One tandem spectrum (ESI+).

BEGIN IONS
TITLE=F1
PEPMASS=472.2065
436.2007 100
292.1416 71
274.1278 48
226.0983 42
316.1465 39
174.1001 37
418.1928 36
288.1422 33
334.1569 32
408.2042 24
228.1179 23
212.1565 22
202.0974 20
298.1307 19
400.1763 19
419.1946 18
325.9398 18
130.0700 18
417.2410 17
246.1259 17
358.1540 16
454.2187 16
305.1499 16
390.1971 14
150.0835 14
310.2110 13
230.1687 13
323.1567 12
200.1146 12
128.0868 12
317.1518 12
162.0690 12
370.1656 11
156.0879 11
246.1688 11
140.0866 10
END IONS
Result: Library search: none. Formula: undetermined. Mass differences fit C6H12O6 to 292.1416. Retention time: 115 s.

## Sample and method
Source given for the study: Colostethus panamansis
MS platform: maXis
Setting: dorsal skin
Extract: ethyl acetate
Medium: R2A broth
Project: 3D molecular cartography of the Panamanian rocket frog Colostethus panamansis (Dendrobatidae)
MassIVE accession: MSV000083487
